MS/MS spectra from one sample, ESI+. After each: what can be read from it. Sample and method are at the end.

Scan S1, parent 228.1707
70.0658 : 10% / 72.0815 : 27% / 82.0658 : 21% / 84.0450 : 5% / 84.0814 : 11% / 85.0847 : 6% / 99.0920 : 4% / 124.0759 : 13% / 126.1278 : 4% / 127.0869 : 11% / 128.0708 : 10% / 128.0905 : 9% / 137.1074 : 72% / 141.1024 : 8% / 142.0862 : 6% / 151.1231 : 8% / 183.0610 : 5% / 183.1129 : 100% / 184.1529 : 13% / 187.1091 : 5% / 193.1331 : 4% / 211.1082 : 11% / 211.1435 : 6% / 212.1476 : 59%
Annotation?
Ion formula C11H22N3O2+; adduct and structure open. This scan alone may not settle the call. (p = 0.92). RT = 2.3 min.
Annotated peaks: m/z 70.0658 C4H8N+; m/z 72.0815 C4H10N+; m/z 82.0658 C5H8N+; m/z 84.0450 C4H6NO+; m/z 84.0814 C5H10N+; m/z 99.0920 C5H11N2+; m/z 124.0759 C7H10NO+; m/z 126.1278 C8H16N+; m/z 127.0869 C6H11N2O+; m/z 128.0708 C6H10NO2+; m/z 137.1074 C8H13N2+ (loss of C3H9NO2); m/z 141.1024 C7H13N2O+ (loss of C4H9NO); m/z 142.0862 C7H12NO2+ (loss of C4H10N2); m/z 151.1231 C9H15N2+ (loss of C2H7NO2); m/z 183.1129 C9H15N2O2+ (loss of C2H7N); m/z 193.1331 C11H17N2O+ (loss of H2O + NH3); m/z 211.1435 C11H19N2O2+ (loss of NH3)

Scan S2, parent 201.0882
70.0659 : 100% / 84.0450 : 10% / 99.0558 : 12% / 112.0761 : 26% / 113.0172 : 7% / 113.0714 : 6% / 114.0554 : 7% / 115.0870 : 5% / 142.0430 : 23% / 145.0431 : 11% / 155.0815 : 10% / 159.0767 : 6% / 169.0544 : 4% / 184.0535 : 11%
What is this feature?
Best ion formula, uncertain: C9H9N6+. Possibly formed in the source. RT = 2.5 min

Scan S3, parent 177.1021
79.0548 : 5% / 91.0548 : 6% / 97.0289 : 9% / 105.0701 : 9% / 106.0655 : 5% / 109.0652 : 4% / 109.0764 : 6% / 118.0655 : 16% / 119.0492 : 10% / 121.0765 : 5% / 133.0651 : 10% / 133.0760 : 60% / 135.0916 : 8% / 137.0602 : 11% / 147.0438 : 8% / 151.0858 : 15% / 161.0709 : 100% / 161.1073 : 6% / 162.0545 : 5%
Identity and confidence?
Best ion formula, uncertain: C10H13N2O+. (p = 0.77). RT = 2.6 min.
Annotated peaks: m/z 79.0548 C6H7+ (loss of C4H6N2O); m/z 91.0548 C7H7+ (loss of C3H6N2O); m/z 105.0701 C8H9+ (loss of C2H4N2O); m/z 106.0655 C7H8N+ (loss of C3H5NO); m/z 109.0652 C7H9O+ (loss of C3H4N2); m/z 109.0764 C6H9N2+ (loss of C4H4O); m/z 118.0655 C8H8N+ (loss of C2H5NO); m/z 119.0492 C8H7O+ (loss of C2H6N2); m/z 121.0765 C7H9N2+ (loss of C3H4O); m/z 133.0651 C9H9O+ (loss of CH4N2); m/z 133.0760 C8H9N2+ (loss of C2H4O); m/z 135.0916 C8H11N2+ (loss of C2H2O); m/z 161.0709 C9H9N2O+ (loss of CH4)

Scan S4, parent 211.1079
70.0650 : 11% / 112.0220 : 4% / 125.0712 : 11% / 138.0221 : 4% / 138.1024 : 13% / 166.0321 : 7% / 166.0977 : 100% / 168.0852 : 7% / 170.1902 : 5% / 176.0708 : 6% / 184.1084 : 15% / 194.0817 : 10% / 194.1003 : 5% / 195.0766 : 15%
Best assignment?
Best ion formula, uncertain: C10H15N2O3+. RT = 2.4 min

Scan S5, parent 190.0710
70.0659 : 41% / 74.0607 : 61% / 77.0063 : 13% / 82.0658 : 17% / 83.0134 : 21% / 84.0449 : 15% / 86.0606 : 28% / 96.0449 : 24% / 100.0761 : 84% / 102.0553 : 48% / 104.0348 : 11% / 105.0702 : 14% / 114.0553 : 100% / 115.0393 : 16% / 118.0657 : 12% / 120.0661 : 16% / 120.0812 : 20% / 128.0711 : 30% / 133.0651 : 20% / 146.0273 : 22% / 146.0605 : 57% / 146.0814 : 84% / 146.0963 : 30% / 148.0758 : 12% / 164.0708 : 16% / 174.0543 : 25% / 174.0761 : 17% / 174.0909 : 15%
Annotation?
Likely formula C7H11NO5 ([M+H]+, ion C7H12NO5+). (p = 0.72). RT = 2.6 min.
Candidates for C7H11NO5 [M+H]+, with the chance of each: CC(=O)C(=O)NC(C(=O)O)C(C)O (in silico): 0.11; something else: 0.89
Annotated peaks: m/z 70.0659 C4H8N+; m/z 74.0607 C3H8NO+; m/z 82.0658 C5H8N+; m/z 83.0134 C4H3O2+; m/z 84.0449 C4H6NO+; m/z 86.0606 C4H8NO+; m/z 96.0449 C5H6NO+ (loss of C2H6O4); m/z 100.0761 C5H10NO+ (loss of C2H2O4); m/z 102.0553 C4H8NO2+ (loss of C3H4O3); m/z 104.0348 C3H6NO3+ (loss of C4H6O2); m/z 114.0553 C5H8NO2+ (loss of C2H4O3); m/z 115.0393 C5H7O3+ (loss of C2H5NO2); m/z 120.0661 C4H10NO3+ (loss of C3H2O2); m/z 128.0711 C6H10NO2+ (loss of CH2O3); m/z 146.0814 C6H12NO3+ (loss of CO2)

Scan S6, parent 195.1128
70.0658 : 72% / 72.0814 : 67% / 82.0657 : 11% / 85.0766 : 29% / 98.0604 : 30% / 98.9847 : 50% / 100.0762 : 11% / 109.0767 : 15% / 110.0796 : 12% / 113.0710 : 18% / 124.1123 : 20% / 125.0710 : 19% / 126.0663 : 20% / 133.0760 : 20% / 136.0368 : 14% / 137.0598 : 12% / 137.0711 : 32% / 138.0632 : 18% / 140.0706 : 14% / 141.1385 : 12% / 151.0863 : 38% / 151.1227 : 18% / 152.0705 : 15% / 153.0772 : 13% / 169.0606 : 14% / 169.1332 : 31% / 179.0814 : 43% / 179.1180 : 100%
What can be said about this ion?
Likely formula C10H14N2O2 ([M+H]+, ion C10H15N2O2+). (p = 0.84). RT = 2.5 min.
Annotated peaks: m/z 70.0658 C4H8N+; m/z 72.0814 C4H10N+; m/z 82.0657 C5H8N+; m/z 85.0766 C4H9N2+; m/z 98.0604 C5H8NO+ (loss of C5H7NO); m/z 100.0762 C5H10NO+ (loss of C5H5NO); m/z 109.0767 C6H9N2+ (loss of C4H6O2); m/z 113.0710 C5H9N2O+ (loss of C5H6O); m/z 124.1123 C8H14N+ (loss of C2HNO2); m/z 125.0710 C6H9N2O+ (loss of C4H6O); m/z 133.0760 C8H9N2+ (loss of C2H6O2); m/z 137.0598 C8H9O2+ (loss of C2H6N2); m/z 137.0711 C7H9N2O+ (loss of C3H6O); m/z 140.0706 C7H10NO2+ (loss of C3H5N); m/z 151.0863 C8H11N2O+ (loss of C2H4O); m/z 151.1227 C9H15N2+ (loss of CO2); m/z 152.0705 C8H10NO2+ (loss of C2H5N); m/z 179.0814 C9H11N2O2+ (loss of CH4)

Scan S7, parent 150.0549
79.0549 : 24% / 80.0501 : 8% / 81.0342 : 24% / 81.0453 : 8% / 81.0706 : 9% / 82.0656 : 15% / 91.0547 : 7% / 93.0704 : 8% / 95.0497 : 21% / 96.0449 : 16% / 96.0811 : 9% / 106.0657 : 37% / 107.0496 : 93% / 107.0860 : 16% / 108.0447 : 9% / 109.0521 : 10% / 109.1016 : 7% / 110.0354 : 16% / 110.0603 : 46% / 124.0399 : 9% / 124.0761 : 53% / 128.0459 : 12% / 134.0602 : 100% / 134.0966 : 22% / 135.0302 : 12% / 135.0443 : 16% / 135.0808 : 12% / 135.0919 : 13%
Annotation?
Ion formula C8H8NO2+; adduct and structure open. (p = 1.00). RT = 2.4 min.
Annotated peaks: m/z 79.0549 C6H7+ (loss of C2HNO2); m/z 80.0501 C5H6N+ (loss of C3H2O2); m/z 81.0342 C5H5O+ (loss of C3H3NO); m/z 91.0547 C7H7+ (loss of CHNO2); m/z 95.0497 C6H7O+ (loss of C2HNO); m/z 96.0449 C5H6NO+ (loss of C3H2O); m/z 106.0657 C7H8N+ (loss of CO2); m/z 107.0496 C7H7O+ (loss of HNCO); m/z 108.0447 C6H6NO+ (loss of C2H2O); m/z 109.0521 C6H7NO+•; m/z 124.0399 C6H6NO2+ (loss of C2H2)

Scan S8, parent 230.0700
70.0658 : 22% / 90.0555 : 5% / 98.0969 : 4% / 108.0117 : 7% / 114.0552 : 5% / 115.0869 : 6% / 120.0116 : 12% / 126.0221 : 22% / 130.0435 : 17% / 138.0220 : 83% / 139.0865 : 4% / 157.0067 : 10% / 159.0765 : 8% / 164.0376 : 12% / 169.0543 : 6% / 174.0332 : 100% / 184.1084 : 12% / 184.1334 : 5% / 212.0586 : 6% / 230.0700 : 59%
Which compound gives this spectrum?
Ion formula C6H16NO6S+; adduct and structure open. (p = 0.92). RT = 2.4 min.
Annotated peaks: m/z 70.0658 C4H8N+; m/z 90.0555 C3H8NO2+; m/z 98.0969 C6H12N+; m/z 108.0117 C2H6NO2S+; m/z 114.0552 C5H8NO2+; m/z 120.0116 C3H6NO2S+; m/z 126.0221 C2H8NO3S+; m/z 138.0220 C3H8NO3S+ (loss of C3H8O3); m/z 164.0376 C5H10NO3S+ (loss of CH6O3); m/z 212.0586 C6H14NO5S+ (loss of H2O); m/z 230.0700 C6H16NO6S+ (precursor)

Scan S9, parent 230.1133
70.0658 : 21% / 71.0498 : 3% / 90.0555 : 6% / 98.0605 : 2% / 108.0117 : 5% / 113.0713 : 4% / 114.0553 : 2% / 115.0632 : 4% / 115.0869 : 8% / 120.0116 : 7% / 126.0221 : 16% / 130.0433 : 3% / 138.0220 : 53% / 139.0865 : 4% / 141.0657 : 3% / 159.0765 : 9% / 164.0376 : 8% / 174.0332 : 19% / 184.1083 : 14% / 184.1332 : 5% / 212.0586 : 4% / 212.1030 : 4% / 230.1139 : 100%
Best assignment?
Ion formula C9H16N3O4+; adduct and structure open. This scan alone may not settle the call. RT = 2.5 min

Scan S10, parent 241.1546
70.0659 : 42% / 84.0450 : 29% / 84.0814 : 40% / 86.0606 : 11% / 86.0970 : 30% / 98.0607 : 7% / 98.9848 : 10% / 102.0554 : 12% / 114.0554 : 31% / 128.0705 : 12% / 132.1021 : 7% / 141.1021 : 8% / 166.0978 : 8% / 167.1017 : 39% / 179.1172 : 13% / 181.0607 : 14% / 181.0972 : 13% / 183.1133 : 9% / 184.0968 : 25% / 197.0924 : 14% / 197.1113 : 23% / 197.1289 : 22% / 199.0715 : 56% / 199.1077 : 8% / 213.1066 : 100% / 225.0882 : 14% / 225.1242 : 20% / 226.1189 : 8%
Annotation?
Best ion formula, uncertain: C12H21N2O3+. This scan alone may not settle the call. (p = 0.88). RT = 2.3 min.
Annotated peaks: m/z 70.0659 C4H8N+; m/z 84.0450 C4H6NO+; m/z 84.0814 C5H10N+; m/z 86.0606 C4H8NO+; m/z 86.0970 C5H12N+; m/z 98.0607 C5H8NO+; m/z 102.0554 C4H8NO2+; m/z 114.0554 C5H8NO2+; m/z 128.0705 C6H10NO2+; m/z 132.1021 C6H14NO2+; m/z 141.1021 C7H13N2O+; m/z 181.0972 C9H13N2O2+ (loss of C3H8O); m/z 183.1133 C9H15N2O2+ (loss of C3H6O); m/z 184.0968 C9H14NO3+ (loss of C3H7N); m/z 197.0924 C9H13N2O3+ (loss of C3H8); m/z 197.1289 C10H17N2O2+ (loss of C2H4O); m/z 199.1077 C9H15N2O3+ (loss of C3H6); m/z 225.1242 C11H17N2O3+ (loss of CH4)

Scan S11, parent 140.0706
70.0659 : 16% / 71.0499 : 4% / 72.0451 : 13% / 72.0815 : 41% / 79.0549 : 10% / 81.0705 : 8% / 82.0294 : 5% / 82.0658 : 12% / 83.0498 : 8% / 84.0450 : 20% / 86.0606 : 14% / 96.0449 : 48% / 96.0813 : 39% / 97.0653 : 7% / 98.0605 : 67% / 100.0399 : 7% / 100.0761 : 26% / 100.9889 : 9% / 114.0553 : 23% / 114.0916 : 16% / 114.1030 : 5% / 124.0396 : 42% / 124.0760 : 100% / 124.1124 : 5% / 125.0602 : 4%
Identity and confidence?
Ion formula C7H10NO2+; adduct and structure open. (p = 0.99). RT = 2.4 min.
Annotated peaks: m/z 70.0659 C4H8N+ (loss of C3H2O2); m/z 71.0499 C4H7O+ (loss of C3H3NO); m/z 72.0451 C3H6NO+ (loss of C4H4O); m/z 79.0549 C6H7+ (loss of CH3NO2); m/z 81.0705 C6H9+ (loss of CHNO2); m/z 82.0294 C4H4NO+ (loss of C3H6O); m/z 82.0658 C5H8N+ (loss of C2H2O2); m/z 83.0498 C5H7O+ (loss of C2H3NO); m/z 84.0450 C4H6NO+ (loss of C3H4O); m/z 86.0606 C4H8NO+ (loss of C3H2O); m/z 96.0449 C5H6NO+ (loss of C2H4O); m/z 96.0813 C6H10N+ (loss of CO2); m/z 97.0653 C6H9O+ (loss of HNCO); m/z 98.0605 C5H8NO+ (loss of C2H2O); m/z 100.0399 C4H6NO2+ (loss of C3H4); m/z 114.0553 C5H8NO2+ (loss of C2H2); m/z 124.0396 C6H6NO2+ (loss of CH4)

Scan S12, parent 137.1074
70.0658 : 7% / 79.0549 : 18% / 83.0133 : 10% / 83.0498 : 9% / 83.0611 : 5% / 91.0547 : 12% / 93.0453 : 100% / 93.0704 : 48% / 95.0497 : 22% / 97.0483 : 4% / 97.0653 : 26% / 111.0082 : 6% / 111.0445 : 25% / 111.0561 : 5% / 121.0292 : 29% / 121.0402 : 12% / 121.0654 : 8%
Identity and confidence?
Best ion formula, uncertain: C8H13N2+. (p = 0.90). RT = 2.5 min.
Annotated peaks: m/z 70.0658 C4H8N+ (loss of C4H5N); m/z 79.0549 C6H7+ (loss of C2H6N2); m/z 83.0611 C4H7N2+ (loss of C4H6); m/z 91.0547 C7H7+ (loss of CH6N2); m/z 93.0453 C5H5N2+ (loss of C3H8); m/z 93.0704 C7H9+ (loss of CH4N2)

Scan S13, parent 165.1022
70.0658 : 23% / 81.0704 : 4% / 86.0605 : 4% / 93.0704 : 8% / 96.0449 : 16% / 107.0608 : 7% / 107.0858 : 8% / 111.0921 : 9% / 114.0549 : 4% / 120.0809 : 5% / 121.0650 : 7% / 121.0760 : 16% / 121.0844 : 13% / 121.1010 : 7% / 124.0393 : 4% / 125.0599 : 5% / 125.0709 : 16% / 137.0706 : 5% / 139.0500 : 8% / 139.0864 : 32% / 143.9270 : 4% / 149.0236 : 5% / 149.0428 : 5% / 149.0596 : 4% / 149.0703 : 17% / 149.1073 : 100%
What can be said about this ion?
Best ion formula, uncertain: C9H13N2O+. (p = 0.78). RT = 2.6 min.
Annotated peaks: m/z 70.0658 C4H8N+ (loss of C5H5NO); m/z 81.0704 C6H9+ (loss of C3H4N2O); m/z 86.0605 C4H8NO+ (loss of C5H5N); m/z 93.0704 C7H9+ (loss of C2H4N2O); m/z 96.0449 C5H6NO+ (loss of C4H7N); m/z 107.0608 C6H7N2+ (loss of C3H6O); m/z 107.0858 C8H11+ (loss of CH2N2O); m/z 111.0921 C6H11N2+ (loss of C3H2O); m/z 120.0809 C8H10N+ (loss of CH3NO); m/z 121.0650 C8H9O+ (loss of CH4N2); m/z 121.0760 C7H9N2+ (loss of C2H4O); m/z 125.0709 C6H9N2O+ (loss of C3H4); m/z 137.0706 C7H9N2O+ (loss of C2H4); m/z 139.0864 C7H11N2O+ (loss of C2H2); m/z 149.0703 C8H9N2O+ (loss of CH4)

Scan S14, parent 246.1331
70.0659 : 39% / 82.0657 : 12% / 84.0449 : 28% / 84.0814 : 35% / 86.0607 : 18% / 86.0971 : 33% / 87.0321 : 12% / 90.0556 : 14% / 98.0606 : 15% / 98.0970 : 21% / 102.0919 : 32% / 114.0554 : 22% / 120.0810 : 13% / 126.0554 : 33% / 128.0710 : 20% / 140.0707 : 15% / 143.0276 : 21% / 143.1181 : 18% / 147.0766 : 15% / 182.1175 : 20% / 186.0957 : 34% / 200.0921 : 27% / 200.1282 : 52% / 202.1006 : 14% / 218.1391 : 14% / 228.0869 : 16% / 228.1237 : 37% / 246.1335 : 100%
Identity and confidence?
Best ion formula, uncertain: C11H20NO5+. (p = 0.84). RT = 2.3 min.
Annotated peaks: m/z 70.0659 C4H8N+; m/z 82.0657 C5H8N+; m/z 84.0449 C4H6NO+; m/z 84.0814 C5H10N+; m/z 86.0607 C4H8NO+; m/z 86.0971 C5H12N+; m/z 90.0556 C3H8NO2+; m/z 98.0606 C5H8NO+; m/z 98.0970 C6H12N+; m/z 102.0919 C5H12NO+; m/z 114.0554 C5H8NO2+; m/z 120.0810 C8H10N+; m/z 126.0554 C6H8NO2+; m/z 128.0710 C6H10NO2+; m/z 140.0707 C7H10NO2+; m/z 182.1175 C10H16NO2+ (loss of CH2O2 + H2O); m/z 200.0921 C9H14NO4+ (loss of C2H6O); m/z 200.1282 C10H18NO3+ (loss of CH2O2); m/z 218.1391 C10H20NO4+ (loss of CO); m/z 228.1237 C11H18NO4+ (loss of H2O); m/z 246.1335 C11H20NO5+ (precursor)

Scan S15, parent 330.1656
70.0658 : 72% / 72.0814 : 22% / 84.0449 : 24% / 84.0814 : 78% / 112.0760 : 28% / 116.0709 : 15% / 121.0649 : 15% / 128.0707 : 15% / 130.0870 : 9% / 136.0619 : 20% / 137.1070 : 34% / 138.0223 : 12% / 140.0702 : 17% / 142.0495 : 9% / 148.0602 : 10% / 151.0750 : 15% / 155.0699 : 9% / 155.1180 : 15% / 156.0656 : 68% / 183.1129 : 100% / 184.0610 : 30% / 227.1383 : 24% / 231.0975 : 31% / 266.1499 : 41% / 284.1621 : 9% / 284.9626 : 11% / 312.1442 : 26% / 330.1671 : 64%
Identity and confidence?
Best ion formula, uncertain: C14H24N3O6+. (p = 0.68). RT = 2.6 min.
Annotated peaks: m/z 70.0658 C4H8N+; m/z 72.0814 C4H10N+; m/z 84.0449 C4H6NO+; m/z 84.0814 C5H10N+; m/z 112.0760 C6H10NO+; m/z 116.0709 C5H10NO2+; m/z 121.0649 C8H9O+; m/z 128.0707 C6H10NO2+; m/z 130.0870 C6H12NO2+; m/z 137.1070 C8H13N2+; m/z 140.0702 C7H10NO2+; m/z 142.0495 C6H8NO3+; m/z 148.0602 C5H10NO4+; m/z 151.0750 C9H11O2+; m/z 155.0699 C8H11O3+; m/z 155.1180 C8H15N2O+; m/z 156.0656 C7H10NO3+; m/z 183.1129 C9H15N2O2+; m/z 184.0610 C8H10NO4+; m/z 231.0975 C9H15N2O5+ (loss of C5H9NO); m/z 266.1499 C13H20N3O3+ (loss of CH2O2 + H2O); m/z 330.1671 C14H24N3O6+ (precursor)

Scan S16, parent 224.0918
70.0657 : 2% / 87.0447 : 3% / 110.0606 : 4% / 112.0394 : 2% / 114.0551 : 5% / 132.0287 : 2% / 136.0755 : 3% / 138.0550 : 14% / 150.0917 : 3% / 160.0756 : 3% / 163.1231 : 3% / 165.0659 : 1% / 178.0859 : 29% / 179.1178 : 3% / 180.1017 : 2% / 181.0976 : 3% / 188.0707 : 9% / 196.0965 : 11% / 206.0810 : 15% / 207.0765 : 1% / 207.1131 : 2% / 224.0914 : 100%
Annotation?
Likely formula C11H13NO4 ([M+H]+, ion C11H14NO4+). (p = 0.74). RT = 2.6 min.
Annotated peaks: m/z 70.0657 C4H8N+; m/z 87.0447 C4H7O2+; m/z 110.0606 C6H8NO+; m/z 112.0394 C5H6NO2+; m/z 114.0551 C5H8NO2+; m/z 132.0287 C4H6NO4+ (loss of C7H8); m/z 136.0755 C8H10NO+ (loss of C3H4O3); m/z 138.0550 C7H8NO2+ (loss of C4H6O2); m/z 150.0917 C9H12NO+ (loss of C2H2O3); m/z 160.0756 C10H10NO+ (loss of CH2O2 + H2O); m/z 178.0859 C10H12NO2+ (loss of CH2O2); m/z 180.1017 C10H14NO2+ (loss of CO2); m/z 188.0707 C11H10NO2+ (loss of 2 H2O); m/z 196.0965 C10H14NO3+ (loss of CO); m/z 206.0810 C11H12NO3+ (loss of H2O); m/z 224.0914 C11H14NO4+ (precursor)

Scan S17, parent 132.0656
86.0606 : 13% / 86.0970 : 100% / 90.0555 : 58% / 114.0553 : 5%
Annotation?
Likely formula C5H9NO3 ([M+H]+, ion C5H10NO3+). Some main peaks are unassigned, so the spectrum may be mixed. RT = 2.5 min

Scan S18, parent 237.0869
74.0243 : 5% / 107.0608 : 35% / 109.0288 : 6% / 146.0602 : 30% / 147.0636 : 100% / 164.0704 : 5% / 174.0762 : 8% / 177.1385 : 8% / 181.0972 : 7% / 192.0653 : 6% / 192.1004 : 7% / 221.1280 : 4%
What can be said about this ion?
Best ion formula, uncertain: C11H13N2O4+. This scan alone may not settle the call. Some main peaks are unassigned, so the spectrum may be mixed. RT = 2.6 min

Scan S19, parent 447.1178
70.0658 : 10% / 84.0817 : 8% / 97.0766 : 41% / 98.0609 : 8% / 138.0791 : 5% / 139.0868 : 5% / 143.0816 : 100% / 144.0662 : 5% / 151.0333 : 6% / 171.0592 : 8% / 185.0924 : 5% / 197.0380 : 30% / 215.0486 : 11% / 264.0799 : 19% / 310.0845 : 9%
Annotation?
Tentatively Cephamycin C, COC1(NC(=O)CCCC(N)C(=O)O)C(=O)N2C(C(=O)O)=C(COC(N)=O)CSC21 (C16H22N4O9S, [M+H]+). (p = 0.68). RT = 2.5 min.
Candidates for C16H22N4O9S [M+H]+, with the chance of each: Cephamycin C, COC1(NC(=O)CCCC(N)C(=O)O)C(=O)N2C(C(=O)O)=C(COC(N)=O)CSC21: 0.68; something else: 0.32
Annotated peaks: m/z 70.0658 C4H8N+; m/z 84.0817 C5H10N+; m/z 97.0766 C5H9N2+; m/z 98.0609 C5H8NO+; m/z 139.0868 C7H11N2O+; m/z 143.0816 C6H11N2O2+; m/z 144.0662 C6H10NO3+; m/z 151.0333 C7H7N2S+; m/z 171.0592 C7H11N2OS+; m/z 185.0924 C8H13N2O3+; m/z 264.0799 C12H14N3O2S+

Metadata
Species: Streptomyces cattleya
Instrument: Q Exactive
This injection: genotype: wild type; extract: PBS; medium: R5A
Data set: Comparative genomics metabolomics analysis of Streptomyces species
